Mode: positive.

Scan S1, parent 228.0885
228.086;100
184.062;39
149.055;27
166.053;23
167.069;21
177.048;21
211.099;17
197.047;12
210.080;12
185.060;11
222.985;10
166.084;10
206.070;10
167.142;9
Precursor loses CH5N to 197.047. No formula scored well. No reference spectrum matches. Retention time: 30 s.

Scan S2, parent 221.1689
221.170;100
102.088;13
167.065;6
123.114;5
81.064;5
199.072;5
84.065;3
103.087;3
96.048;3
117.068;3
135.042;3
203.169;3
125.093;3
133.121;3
Low-mass fragments fit 103.087 C4H11N2O+. No formula scored well. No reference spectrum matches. Retention time: 130 s.

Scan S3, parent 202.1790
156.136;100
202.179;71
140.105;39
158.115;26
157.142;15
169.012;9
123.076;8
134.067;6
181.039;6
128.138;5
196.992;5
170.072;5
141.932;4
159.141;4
Tentative composition C11H24NO2+. Confidence 0.57. Retention time: 133 s.
Peaks:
140.105 = C8H14NO+
156.136 = C9H18NO+
202.179 = C11H24NO2+ (precursor)

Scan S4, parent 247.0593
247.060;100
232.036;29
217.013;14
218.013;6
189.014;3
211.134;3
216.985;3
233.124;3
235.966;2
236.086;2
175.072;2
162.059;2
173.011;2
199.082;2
Tentatively Isopimpinellin, COc1c2ccoc2c(OC)c2oc(=O)ccc12 (C13H10O5, [M+H]+). Confidence 0.58. Retention time: 209 s.
Chance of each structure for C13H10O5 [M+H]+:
Isopimpinellin, COc1c2ccoc2c(OC)c2oc(=O)ccc12 0.58
4,9-dimethoxyfuro[3,2-g]chromen-5-one, COc1c2occc2c(OC)c2c(=O)ccoc12 0.12
5,6-dimethoxyfuro[2,3-h]chromen-2-one, COc1c(OC)c2occc2c2oc(=O)ccc12 0.09
4,7-dimethoxyfuro[3,2-g]chromen-5-one, COc1cc(=O)c2c(OC)c3ccoc3cc2o1 0.04
not listed 0.17

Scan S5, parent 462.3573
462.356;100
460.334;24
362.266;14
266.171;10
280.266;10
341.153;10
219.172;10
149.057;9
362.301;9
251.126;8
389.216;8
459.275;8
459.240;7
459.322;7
Tentative composition C28H48NO4+. Another ion of the same compound would help confirm this. Retention time: 230 s.

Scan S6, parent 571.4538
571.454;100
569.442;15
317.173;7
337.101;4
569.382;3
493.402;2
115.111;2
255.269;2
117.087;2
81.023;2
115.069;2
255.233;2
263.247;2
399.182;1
Precursor loses C6H6 to 493.402. No formula scored well. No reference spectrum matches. Retention time: 369 s.

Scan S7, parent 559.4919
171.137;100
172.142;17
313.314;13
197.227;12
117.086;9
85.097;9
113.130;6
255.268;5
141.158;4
Low-mass fragments fit 113.130 C8H17+. Tentative formulas, best first: C33H67O6+ (score 0.48, explains 48%). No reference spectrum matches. Retention time: 376 s.

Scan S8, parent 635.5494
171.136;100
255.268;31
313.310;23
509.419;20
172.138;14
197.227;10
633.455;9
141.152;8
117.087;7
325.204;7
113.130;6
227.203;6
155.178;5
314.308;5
Low-mass fragments fit 155.178 C11H23+, 113.130 C8H17+. No formula scored well. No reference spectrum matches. Retention time: 403 s.

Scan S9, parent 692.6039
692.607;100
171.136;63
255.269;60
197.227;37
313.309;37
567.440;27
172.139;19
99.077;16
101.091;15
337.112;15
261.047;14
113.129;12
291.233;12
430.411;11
Tentative formulas, best first: C39H82NO8+ (score 0.26, explains 49%). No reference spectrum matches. Retention time: 426 s.

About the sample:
Organism or sample type: Homo sapiens
MS platform: maXis
Clinical group: healthy
Material: skin
Dataset: DrugMetabolism
